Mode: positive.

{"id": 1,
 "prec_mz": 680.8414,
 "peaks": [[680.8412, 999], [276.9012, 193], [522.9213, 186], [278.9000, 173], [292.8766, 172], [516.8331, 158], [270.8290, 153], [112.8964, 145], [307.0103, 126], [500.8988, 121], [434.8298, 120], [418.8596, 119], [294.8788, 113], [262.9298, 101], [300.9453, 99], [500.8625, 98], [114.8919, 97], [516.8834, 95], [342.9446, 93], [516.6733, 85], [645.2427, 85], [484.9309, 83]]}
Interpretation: Reads as inorganic or metal-containing ion. Estimated probability 0.65. Elutes at 0.4 min.

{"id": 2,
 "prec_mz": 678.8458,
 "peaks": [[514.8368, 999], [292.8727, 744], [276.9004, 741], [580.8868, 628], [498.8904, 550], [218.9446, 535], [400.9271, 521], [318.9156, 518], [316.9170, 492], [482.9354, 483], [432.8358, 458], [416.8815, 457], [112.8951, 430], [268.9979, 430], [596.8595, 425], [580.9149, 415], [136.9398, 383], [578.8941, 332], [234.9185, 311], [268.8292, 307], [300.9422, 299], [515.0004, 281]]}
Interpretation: Reads as inorganic or metal-containing ion. Estimated probability 0.65. Elutes at 0.4 min.

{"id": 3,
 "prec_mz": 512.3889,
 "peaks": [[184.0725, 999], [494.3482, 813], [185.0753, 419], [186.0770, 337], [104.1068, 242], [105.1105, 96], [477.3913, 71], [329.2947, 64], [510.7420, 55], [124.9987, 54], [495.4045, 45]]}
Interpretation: Tentatively the lipid LPC O-17:1 (C25H52NO6P, [M+NH4]+). The selected precursor is its M+1 isotope peak. Estimated probability 0.61. Elutes at 2.0 min.

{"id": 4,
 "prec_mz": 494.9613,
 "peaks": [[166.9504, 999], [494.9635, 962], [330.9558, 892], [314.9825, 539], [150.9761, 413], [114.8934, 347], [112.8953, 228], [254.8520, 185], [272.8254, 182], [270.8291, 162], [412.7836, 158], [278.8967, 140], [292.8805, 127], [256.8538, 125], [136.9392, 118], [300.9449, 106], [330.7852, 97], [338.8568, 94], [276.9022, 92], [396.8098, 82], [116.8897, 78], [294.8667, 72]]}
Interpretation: Reads as inorganic or metal-containing ion. Estimated probability 0.65. Elutes at 0.4 min.

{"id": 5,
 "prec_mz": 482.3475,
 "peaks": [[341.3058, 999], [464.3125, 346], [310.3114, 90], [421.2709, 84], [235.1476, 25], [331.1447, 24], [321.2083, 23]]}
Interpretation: Candidate ion formulas, none certain: C27H48NO6+ (66% of fragment height). If C27H48NO6+: main product ions: 341.3058 C21H41O3+, 310.3114 C20H40NO+. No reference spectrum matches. Elutes at 2.5 min.

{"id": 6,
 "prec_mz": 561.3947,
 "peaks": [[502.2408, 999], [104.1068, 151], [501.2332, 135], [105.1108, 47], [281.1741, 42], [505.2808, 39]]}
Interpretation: Tentative composition C28H58NaO9+. Another ion of the same compound would help confirm this. Elutes at 1.7 min.

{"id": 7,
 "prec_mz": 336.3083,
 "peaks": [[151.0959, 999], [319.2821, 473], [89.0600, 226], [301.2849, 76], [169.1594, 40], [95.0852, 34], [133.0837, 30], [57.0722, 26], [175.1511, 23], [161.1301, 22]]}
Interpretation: [M+NH4]+ of C18H38O4; a weak lead is Triethylene Glycol Monododecyl Ether, CCCCCCCCCCCCOCCOCCOCCO or something close to it. This scan alone may not settle the call. Estimated probability 0.62. Elutes at 1.9 min.
Peak formulas, by exact mass: 151.0959 C6H15O4+
Possible structures for C18H38O4 [M+NH4]+ (probability): Triethylene Glycol Monododecyl Ether, CCCCCCCCCCCCOCCOCCOCCO, p=62%; not listed, p=38%

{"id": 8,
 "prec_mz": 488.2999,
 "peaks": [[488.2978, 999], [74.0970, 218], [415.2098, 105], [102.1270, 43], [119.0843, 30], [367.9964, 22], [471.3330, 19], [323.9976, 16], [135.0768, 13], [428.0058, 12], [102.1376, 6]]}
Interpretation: Low-mass fragments fit 102.1270 C6H16N+, 74.0970 C4H12N+. Candidate ion formulas, none certain: C28H42NO6+ (53% of fragment height). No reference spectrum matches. Elutes at 0.6 min.

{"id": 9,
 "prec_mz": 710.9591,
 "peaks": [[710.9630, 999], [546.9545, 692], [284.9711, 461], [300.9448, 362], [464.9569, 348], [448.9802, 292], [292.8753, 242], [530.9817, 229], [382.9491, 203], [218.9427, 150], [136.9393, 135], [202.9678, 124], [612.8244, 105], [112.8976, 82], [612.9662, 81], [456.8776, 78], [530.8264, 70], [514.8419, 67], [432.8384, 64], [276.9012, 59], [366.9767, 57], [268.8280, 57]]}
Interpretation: Likely salt cluster ion: C14H24O18PNa7K+. Estimated probability 0.92. Elutes at 0.4 min.

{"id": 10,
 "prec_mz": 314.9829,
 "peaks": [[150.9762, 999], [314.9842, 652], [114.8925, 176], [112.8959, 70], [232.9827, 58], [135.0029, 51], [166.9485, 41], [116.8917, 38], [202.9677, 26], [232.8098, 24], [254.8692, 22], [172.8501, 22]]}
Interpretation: Reads as inorganic or metal-containing ion. Estimated probability 0.80. Elutes at 0.4 min.

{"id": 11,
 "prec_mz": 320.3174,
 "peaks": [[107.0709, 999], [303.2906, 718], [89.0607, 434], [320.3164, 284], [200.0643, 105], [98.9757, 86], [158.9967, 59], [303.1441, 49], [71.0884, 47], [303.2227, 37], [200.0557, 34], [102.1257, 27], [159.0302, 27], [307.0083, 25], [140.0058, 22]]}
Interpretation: Neutral losses: NH3 to 303.2906. Low-mass fragments fit 107.0709 C4H11O3+. No confident formula. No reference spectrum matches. Elutes at 2.8 min.

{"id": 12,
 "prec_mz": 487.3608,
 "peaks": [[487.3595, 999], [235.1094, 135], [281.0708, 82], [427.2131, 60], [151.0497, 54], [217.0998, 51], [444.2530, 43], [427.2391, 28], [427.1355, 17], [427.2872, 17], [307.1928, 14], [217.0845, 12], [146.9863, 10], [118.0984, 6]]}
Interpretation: Tentative composition C25H52NaO7+. Another ion of the same compound would help confirm this. Elutes at 2.2 min.

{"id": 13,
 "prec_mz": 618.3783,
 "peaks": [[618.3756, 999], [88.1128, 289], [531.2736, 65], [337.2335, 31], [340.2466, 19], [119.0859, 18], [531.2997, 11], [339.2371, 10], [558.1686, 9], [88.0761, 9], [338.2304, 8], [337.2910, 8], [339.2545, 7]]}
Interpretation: Low-mass fragments fit 119.0859 C9H11+, 88.1128 C5H14N+. No confident formula. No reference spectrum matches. Elutes at 2.7 min.

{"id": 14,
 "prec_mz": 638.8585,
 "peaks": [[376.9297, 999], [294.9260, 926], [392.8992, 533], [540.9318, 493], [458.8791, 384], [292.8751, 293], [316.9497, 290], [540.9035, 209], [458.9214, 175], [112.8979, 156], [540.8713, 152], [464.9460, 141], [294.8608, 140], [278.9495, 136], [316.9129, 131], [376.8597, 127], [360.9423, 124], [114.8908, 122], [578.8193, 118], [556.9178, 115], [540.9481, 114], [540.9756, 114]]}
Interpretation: Reads as inorganic or metal-containing ion. Estimated probability 0.65. Elutes at 0.4 min.

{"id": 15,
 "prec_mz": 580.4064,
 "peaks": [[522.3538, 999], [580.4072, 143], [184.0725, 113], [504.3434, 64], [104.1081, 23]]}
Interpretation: No confident formula. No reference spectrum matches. Elutes at 1.8 min.

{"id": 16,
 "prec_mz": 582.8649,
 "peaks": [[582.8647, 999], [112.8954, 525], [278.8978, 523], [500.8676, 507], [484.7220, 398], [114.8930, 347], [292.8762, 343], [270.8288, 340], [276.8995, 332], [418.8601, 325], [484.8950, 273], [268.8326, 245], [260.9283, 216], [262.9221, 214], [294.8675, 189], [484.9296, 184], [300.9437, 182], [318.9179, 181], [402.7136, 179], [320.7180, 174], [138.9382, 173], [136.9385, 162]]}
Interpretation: Reads as inorganic or metal-containing ion. Estimated probability 0.65. Elutes at 0.4 min.

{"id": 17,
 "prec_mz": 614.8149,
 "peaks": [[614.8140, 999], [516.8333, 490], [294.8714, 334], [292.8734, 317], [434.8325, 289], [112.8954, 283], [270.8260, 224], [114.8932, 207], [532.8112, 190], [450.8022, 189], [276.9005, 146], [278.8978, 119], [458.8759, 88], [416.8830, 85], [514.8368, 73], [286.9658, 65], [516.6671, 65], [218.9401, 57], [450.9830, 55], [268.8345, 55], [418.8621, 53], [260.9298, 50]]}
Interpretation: Reads as inorganic or metal-containing ion. Estimated probability 0.80. Elutes at 0.4 min.

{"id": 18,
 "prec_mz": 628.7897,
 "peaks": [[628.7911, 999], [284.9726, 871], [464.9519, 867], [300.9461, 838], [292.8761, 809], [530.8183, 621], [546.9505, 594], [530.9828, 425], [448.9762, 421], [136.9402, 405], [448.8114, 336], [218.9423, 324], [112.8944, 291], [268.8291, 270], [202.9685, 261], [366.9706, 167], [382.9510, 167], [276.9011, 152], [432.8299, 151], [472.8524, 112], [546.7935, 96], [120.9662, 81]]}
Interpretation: Reads as inorganic or metal-containing ion. Estimated probability 0.80. Elutes at 0.4 min.

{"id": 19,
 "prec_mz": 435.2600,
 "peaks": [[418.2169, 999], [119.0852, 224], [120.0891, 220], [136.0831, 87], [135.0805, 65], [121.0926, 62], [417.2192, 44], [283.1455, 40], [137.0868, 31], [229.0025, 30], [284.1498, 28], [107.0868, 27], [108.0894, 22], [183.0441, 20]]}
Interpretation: Low-mass fragments fit 135.0805 C9H11O+, 119.0852 C9H11+. No confident formula. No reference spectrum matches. Elutes at 0.6 min.

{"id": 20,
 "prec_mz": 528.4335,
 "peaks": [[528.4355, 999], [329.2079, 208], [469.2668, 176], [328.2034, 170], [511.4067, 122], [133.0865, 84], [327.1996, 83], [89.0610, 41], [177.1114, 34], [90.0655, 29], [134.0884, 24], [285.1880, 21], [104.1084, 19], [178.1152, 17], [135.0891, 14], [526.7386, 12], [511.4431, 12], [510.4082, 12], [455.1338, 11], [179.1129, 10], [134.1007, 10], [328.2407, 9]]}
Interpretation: Neutral losses: NH3 to 511.4067. Low-mass fragments fit 133.0865 C6H13O3+. No confident formula. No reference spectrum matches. Elutes at 2.0 min.

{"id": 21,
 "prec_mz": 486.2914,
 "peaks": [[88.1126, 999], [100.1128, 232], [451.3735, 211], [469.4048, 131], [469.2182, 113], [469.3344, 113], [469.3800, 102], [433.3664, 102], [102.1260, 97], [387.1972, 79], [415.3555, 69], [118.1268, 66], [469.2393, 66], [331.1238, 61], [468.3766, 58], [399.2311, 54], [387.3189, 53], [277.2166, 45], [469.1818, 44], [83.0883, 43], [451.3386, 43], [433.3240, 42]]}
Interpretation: Low-mass fragments fit 100.1128 C6H14N+, 88.1126 C5H14N+. No confident formula. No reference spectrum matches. Elutes at 0.9 min.

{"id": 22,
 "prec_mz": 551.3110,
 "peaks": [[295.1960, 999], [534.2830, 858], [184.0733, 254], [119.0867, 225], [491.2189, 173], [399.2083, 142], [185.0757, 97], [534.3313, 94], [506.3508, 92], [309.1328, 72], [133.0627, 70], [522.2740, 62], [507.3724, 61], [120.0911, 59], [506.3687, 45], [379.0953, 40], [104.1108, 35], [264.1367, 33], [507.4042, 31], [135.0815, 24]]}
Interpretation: Neutral losses: NH3 to 534.2830. No confident formula. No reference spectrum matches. Elutes at 2.3 min.

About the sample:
Organism listed for the study: Homo sapiens
Dataset: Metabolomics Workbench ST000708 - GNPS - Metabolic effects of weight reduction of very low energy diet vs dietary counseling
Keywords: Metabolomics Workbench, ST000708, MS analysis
